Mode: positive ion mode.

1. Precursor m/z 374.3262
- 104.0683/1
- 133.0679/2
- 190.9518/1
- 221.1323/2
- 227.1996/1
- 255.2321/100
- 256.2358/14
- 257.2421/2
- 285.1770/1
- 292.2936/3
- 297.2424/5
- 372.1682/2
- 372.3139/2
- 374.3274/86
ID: Best ion formula, uncertain: C21H44NO4+. A better scan would help confirm this. Elutes at 344 s.
Annotated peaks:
255.2321: C16H31O2+
297.2424: C18H33O3+ (loss of C3H11NO)
374.3274: C21H44NO4+ precursor

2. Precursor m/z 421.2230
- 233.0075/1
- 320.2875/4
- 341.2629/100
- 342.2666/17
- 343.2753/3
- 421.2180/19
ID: [M+Na]+ of C18H38O7S; probably 2-[2-(2-dodecoxyethoxy)ethoxy]ethyl hydrogen sulfate, CCCCCCCCCCCCOCCOCCOCCOS(=O)(=O)O or a near isomer. Elutes at 346 s.
Possible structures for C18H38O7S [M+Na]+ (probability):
0.73 2-[2-(2-dodecoxyethoxy)ethoxy]ethyl hydrogen sulfate, CCCCCCCCCCCCOCCOCCOCCOS(=O)(=O)O
0.27 something else
Annotated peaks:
341.2629: C18H38NaO4+ (loss of SO3)
421.2180: C18H38NaO7S+ precursor

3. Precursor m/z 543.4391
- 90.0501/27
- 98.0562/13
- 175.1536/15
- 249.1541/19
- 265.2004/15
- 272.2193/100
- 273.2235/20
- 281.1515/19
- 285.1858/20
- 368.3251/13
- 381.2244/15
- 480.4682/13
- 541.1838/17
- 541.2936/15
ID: Best ion formula, uncertain: C30H59N2O6+. A better scan would help confirm this. Much of the strong signal is not assigned to this ion. Elutes at 348 s.

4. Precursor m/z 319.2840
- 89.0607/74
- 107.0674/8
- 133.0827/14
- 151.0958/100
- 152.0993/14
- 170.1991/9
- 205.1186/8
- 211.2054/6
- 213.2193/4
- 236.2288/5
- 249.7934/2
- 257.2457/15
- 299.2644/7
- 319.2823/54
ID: Likely formula C18H38O4 ([M+H]+, ion C18H39O4+). A better scan would help confirm this. Elutes at 346 s.
Possible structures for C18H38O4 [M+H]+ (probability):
0.14 Triethylene Glycol Monododecyl Ether, CCCCCCCCCCCCOCCOCCOCCO
0.86 something else
Annotated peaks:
151.0958: C6H15O4+
213.2193: C14H29O+
257.2457: C16H33O2+ (loss of C2H6O2)
319.2823: C18H39O4+ precursor

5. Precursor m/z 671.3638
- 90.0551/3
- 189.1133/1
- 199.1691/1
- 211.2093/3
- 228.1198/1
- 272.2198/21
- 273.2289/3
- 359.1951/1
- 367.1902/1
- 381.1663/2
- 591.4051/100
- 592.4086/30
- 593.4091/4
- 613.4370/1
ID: Likely formula C29H60O13S ([M+Na]+, ion C29H60NaO13S+). Likely class: Organic sulfuric acids and derivatives. Another ion of the same compound would help confirm this. Elutes at 344 s.
Annotated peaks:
591.4051: C29H60NaO10+ (loss of SO3)

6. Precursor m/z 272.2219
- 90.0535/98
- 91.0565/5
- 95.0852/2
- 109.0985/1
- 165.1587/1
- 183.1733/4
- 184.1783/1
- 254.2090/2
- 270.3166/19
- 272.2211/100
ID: [M+H]+ of C15H29NO3; a weak lead is N-Dodecanoyl-N-methylglycine, CCCCCCCCCCCC(=O)N(C)CC(=O)O or something close to it. Likely class: Carboxylic acids and derivatives. Elutes at 344 s.
Possible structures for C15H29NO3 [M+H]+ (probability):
0.67 N-Dodecanoyl-N-methylglycine, CCCCCCCCCCCC(=O)N(C)CC(=O)O
0.06 2-(dodecanoylamino)propanoic acid, CCCCCCCCCCCC(=O)NC(C)C(=O)O
0.27 something else
Annotated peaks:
90.0535: C3H8NO2+
183.1733: C12H23O+ (loss of C3H7NO2)
272.2211: C15H30NO3+ precursor

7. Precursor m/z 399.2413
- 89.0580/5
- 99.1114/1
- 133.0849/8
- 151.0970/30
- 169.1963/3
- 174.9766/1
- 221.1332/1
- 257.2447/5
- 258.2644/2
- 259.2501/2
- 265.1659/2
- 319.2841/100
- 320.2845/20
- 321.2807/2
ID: Likely formula C18H38O7S ([M+H]+, ion C18H39O7S+). A better scan would help confirm this. Elutes at 346 s.
Possible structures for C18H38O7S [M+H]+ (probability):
0.40 2-[2-(2-dodecoxyethoxy)ethoxy]ethyl hydrogen sulfate, CCCCCCCCCCCCOCCOCCOCCOS(=O)(=O)O
0.60 something else
Annotated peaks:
133.0849: C6H13O3+
151.0970: C6H15O4+
319.2841: C18H39O4+ (loss of SO3)

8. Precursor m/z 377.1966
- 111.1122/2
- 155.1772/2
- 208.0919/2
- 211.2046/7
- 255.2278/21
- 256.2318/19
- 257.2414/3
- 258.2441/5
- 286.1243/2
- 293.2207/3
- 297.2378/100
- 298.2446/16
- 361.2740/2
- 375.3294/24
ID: Likely formula C16H34O6S ([M+Na]+, ion C16H34NaO6S+). Likely class: Organic sulfuric acids and derivatives. Elutes at 344 s.
Possible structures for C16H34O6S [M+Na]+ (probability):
0.39 2-(2-dodecoxyethoxy)ethyl hydrogen sulfate, CCCCCCCCCCCCOCCOCCOS(=O)(=O)O
0.61 something else
Annotated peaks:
211.2046: C14H27O+
297.2378: C16H34NaO3+ (loss of SO3)

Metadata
Sample origin: Homo sapiens
Acquired on: maXis
Study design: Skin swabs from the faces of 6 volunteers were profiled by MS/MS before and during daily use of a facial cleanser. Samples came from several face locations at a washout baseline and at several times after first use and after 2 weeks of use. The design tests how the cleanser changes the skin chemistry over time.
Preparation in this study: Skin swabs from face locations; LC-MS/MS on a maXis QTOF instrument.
Run details: time: day 14, 0 hours after use; treatment: Colgate facial cleanser; material: facial skin swab
Study: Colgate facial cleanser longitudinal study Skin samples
